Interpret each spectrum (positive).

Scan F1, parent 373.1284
1) (91.0579 6%)
2) (179.0703 50%) [C10H11O3+]
3) (195.0652 100%) [C10H11O4+]
4) (287.0550 7%) [C15H11O6+ (loss of C5H10O)]
5) (327.1227 9%) [C19H19O5+ (loss of CH2O2)]
6) (355.0821 7%)
7) (355.1172 9%)
Ion C20H21O7+, likely [M+H]+ of C20H20O7; structure open. (p = 0.81). Retention time: 29.8 min.

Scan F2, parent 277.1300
1) (124.0521 23%) [C7H8O2+•]
2) (125.0235 23%) [C6H5O3+]
3) (125.0598 39%) [C7H9O2+]
4) (139.0390 9%) [C7H7O3+]
5) (153.0183 5%)
6) (157.0495 100%) [C7H9O4+]
7) (230.0528 16%)
8) (249.0759 4%)
9) (258.0523 8%)
10) (259.0599 7%)
[M+H]+ of C12H20O7; a weak lead is Triethyl citrate, CCOC(=O)CC(O)(CC(=O)OCC)C(=O)OCC or something close to it. (p = 0.64). Retention time: 29.4 min.
Candidates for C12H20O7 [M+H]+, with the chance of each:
Triethyl citrate, CCOC(=O)CC(O)(CC(=O)OCC)C(=O)OCC: 0.37
none of these: 0.63

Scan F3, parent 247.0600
1) (89.0603 6%)
2) (107.0706 4%)
3) (121.0287 14%) [C7H5O2+]
4) (122.0320 12%)
5) (144.0809 36%)
6) (165.0911 10%)
7) (191.0704 5%) [C11H11O3+ (loss of C2O2)]
8) (195.0311 5%)
9) (201.0547 18%) [C12H9O3+ (loss of CH2O2)]
10) (203.1179 33%)
11) (204.0361 5%)
12) (205.0862 8%)
13) (211.0967 5%)
14) (219.0653 12%) [C12H11O4+ (loss of CO)]
15) (229.0496 100%) [C13H9O4+ (loss of H2O)]
16) (229.0860 4%)
17) (230.0529 4%)
18) (247.0603 86%) [precursor]
Ion formula probably C13H11O5+. This spectrum alone may not be enough to confirm it. (p = 0.57). Retention time: 29.8 min.

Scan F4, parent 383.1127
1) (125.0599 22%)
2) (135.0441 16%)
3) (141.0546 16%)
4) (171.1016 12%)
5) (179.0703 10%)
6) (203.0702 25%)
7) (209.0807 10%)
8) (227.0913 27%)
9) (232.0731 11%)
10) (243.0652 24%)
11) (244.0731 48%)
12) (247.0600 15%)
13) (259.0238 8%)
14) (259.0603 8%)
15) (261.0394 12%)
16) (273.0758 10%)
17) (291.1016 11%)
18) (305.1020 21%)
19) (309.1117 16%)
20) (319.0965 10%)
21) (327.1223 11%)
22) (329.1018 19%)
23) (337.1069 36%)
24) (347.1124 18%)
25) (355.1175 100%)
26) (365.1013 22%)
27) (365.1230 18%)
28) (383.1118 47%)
Ion C21H19O7+, likely [M+H]+ of C21H18O7; structure open. Retention time: 29.4 min.

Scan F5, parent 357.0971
1) (115.0393 14%) [C5H7O3+]
2) (133.0497 4%) [C5H9O4+]
3) (153.0547 5%) [C8H9O3+]
4) (161.0961 19%) [C11H13O+]
5) (176.1198 9%)
6) (177.0911 25%) [C11H13O2+]
7) (179.0703 89%) [C10H11O3+]
8) (241.0858 7%) [C15H13O3+]
9) (249.1849 100%)
10) (250.1883 22%)
11) (257.0809 10%) [C15H13O4+]
12) (263.0552 5%) [C13H11O6+ (loss of C6H6O)]
13) (269.0811 7%) [C16H13O4+ (loss of C3H4O3)]
14) (269.1172 7%) [C17H17O3+ (loss of C2O4)]
15) (275.0549 11%)
16) (285.0757 7%)
17) (297.0760 5%) [C17H13O5+ (loss of C2H4O2)]
18) (301.1436 6%)
19) (311.0913 6%)
20) (315.0863 4%) [C17H15O6+ (loss of C2H2O)]
21) (322.1076 5%)
22) (329.1021 10%) [C18H17O6+ (loss of CO)]
23) (339.0860 6%)
24) (339.1223 8%)
25) (357.0966 27%) [precursor]
Ion C19H17O7+, likely [M+H]+ of C19H16O7; structure open. (p = 0.71). Retention time: 29.8 min.

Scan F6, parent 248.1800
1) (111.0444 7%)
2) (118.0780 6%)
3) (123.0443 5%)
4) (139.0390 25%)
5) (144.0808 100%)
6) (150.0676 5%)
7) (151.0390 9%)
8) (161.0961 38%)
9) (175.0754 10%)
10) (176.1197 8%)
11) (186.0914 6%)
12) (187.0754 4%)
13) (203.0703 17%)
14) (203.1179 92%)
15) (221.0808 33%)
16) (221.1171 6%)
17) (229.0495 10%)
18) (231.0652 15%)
No confident match or formula. Retention time: 29.9 min.

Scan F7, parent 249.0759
1) (111.0444 6%) [C6H7O2+]
2) (118.0779 18%) [C9H10+•]
3) (123.0443 6%) [C7H7O2+]
4) (139.0390 22%) [C7H7O3+]
5) (144.0808 32%)
6) (145.0840 5%)
7) (150.0676 12%) [C9H10O2+•]
8) (151.0390 9%) [C8H7O3+ (loss of C5H6O2)]
9) (160.1246 12%)
10) (161.0961 100%) [C11H13O+ (loss of C2O4)]
11) (175.0754 10%) [C11H11O2+ (loss of C2H2O3)]
12) (176.1196 20%)
13) (203.0702 19%) [C12H11O3+ (loss of CH2O2)]
14) (203.1178 29%)
15) (204.1214 5%)
16) (221.0808 30%) [C12H13O4+ (loss of CO)]
17) (221.1170 9%)
18) (231.0651 17%) [C13H11O4+ (loss of H2O)]
19) (249.0757 26%) [precursor]
Ion C13H13O5+, likely [M+H]+ of C13H12O5; structure open. (p = 0.85). Retention time: 29.8 min.

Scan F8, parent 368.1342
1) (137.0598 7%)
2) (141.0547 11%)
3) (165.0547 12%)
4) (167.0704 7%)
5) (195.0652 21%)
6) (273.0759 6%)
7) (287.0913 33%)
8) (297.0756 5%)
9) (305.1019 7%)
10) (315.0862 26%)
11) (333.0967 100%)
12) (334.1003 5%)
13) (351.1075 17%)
Ion C17H22NO8+, likely [M+NH4]+ of C17H18O8; structure open. Retention time: 29.8 min.

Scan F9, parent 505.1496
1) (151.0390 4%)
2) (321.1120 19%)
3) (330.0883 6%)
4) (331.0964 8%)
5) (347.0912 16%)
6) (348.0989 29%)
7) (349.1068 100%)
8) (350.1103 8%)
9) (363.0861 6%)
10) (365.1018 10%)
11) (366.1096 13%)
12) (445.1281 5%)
Ion C28H25O9+, likely [M+H]+ of C28H24O9; structure open. Retention time: 30.2 min.

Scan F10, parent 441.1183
1) (127.0392 10%) [C6H7O3+]
2) (165.0547 14%) [C9H9O3+]
3) (179.0702 11%) [C10H11O3+]
4) (185.1174 26%)
5) (220.0968 12%)
6) (221.1002 14%)
7) (231.0654 10%) [C13H11O4+]
8) (249.0761 11%) [C13H13O5+]
9) (257.0808 26%) [C15H13O4+]
10) (259.0602 42%) [C14H11O5+]
11) (273.0758 12%) [C15H13O5+]
12) (285.0759 18%) [C16H13O5+]
13) (286.0471 15%)
14) (300.0628 32%) [C16H12O6+•]
15) (301.0706 15%) [C16H13O6+]
16) (303.0503 14%) [C15H11O7+]
17) (349.1068 13%)
18) (353.0663 30%) [C19H13O7+ (loss of C4H8O2)]
19) (353.1017 44%)
20) (367.1177 10%) [C21H19O6+ (loss of C2H2O3)]
21) (377.1020 21%) [C22H17O6+ (loss of CH2O2 + H2O)]
22) (381.0606 28%) [C20H13O8+ (loss of C3H8O)]
23) (381.0969 24%) [C21H17O7+ (loss of C2H4O2)]
24) (395.1129 36%) [C22H19O7+ (loss of CH2O2)]
25) (399.1075 24%) [C21H19O8+ (loss of C2H2O)]
26) (423.0727 11%)
27) (423.1072 100%)
28) (441.1181 68%) [precursor]
Ion C23H21O9+, likely [M+H]+ of C23H20O9; structure open. (p = 0.90). Retention time: 29.4 min.

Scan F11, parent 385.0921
1) (139.0391 5%) [C7H7O3+]
2) (259.0602 12%) [C14H11O5+]
3) (273.0757 7%)
4) (277.0529 4%)
5) (287.0913 6%) [C16H15O5+ (loss of C4H2O3)]
6) (289.0344 4%) [C14H9O7+ (loss of C6H8O)]
7) (311.0913 5%)
8) (329.1020 28%) [C18H17O6+ (loss of C2O2)]
9) (339.0862 12%) [C19H15O6+ (loss of CH2O2)]
10) (357.0968 100%) [C19H17O7+ (loss of CO)]
11) (385.0905 7%) [precursor]
Ion C20H17O8+, likely [M+H]+ of C20H16O8; structure open. (p = 0.85). Retention time: 29.9 min.

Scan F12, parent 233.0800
1) (83.0498 6%) [C5H7O+]
2) (95.0496 11%) [C6H7O+]
3) (111.0444 47%) [C6H7O2+]
4) (111.1172 6%)
5) (115.0757 6%)
6) (123.0443 83%) [C7H7O2+]
7) (127.0392 6%) [C6H7O3+]
8) (129.0548 9%) [C6H9O3+]
9) (141.0547 6%) [C7H9O3+ (loss of C6H4O)]
10) (143.0704 7%)
11) (147.0652 7%)
12) (151.0390 9%) [C8H7O3+ (loss of C5H6O)]
13) (159.0805 22%) [C11H11O+ (loss of C2H2O3)]
14) (161.0809 12%)
15) (168.0256 10%)
16) (171.1381 7%)
17) (177.0911 41%) [C11H13O2+ (loss of C2O2)]
18) (187.0754 28%) [C12H11O2+ (loss of CH2O2)]
19) (189.0912 8%) [C12H13O2+ (loss of CO2)]
20) (191.0702 6%) [C11H11O3+ (loss of C2H2O)]
21) (191.1067 8%)
22) (191.9715 6%)
23) (205.0860 37%) [C12H13O3+ (loss of CO)]
24) (214.0862 9%)
25) (215.0552 7%)
26) (215.0703 32%) [C13H11O3+ (loss of H2O)]
27) (215.1279 9%)
28) (233.0807 100%) [precursor]
Ion C13H13O4+, likely [M+H]+ of C13H12O4; structure open. (p = 0.84). Retention time: 30.1 min.

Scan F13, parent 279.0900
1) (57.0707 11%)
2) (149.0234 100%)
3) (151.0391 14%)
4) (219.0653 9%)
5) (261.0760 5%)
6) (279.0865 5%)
Formula candidates: C11H19O6S+ (66% of fragment height). Retention time: 29.5 min.

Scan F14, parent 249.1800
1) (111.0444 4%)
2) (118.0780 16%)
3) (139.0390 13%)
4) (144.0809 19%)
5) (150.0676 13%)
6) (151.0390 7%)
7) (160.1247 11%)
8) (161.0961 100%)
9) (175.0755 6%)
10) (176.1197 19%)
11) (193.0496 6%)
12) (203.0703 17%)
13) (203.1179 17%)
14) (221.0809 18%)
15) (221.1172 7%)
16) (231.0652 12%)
No confident match or formula. Retention time: 29.6 min.

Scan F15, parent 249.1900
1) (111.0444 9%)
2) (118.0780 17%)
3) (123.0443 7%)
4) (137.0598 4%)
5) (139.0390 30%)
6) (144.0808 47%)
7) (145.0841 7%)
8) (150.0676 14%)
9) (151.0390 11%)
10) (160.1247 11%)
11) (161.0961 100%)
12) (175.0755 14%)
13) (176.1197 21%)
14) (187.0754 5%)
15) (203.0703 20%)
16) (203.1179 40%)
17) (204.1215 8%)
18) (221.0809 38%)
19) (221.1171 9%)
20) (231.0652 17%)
Unknown. Retention time: 30.0 min.

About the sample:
Source: Aspergillus nidulans
Acquired on: Q Exactive
Preparation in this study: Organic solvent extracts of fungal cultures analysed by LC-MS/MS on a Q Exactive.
Extract: organic solvent extract
Strain: FGSC A4
Genotype: rpdA knockdown
Data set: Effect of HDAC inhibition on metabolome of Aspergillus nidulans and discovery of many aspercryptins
Keywords: HDAC inhibition, natural products, Secondary Metabolites, aspercryptin, fellutamide
Accession: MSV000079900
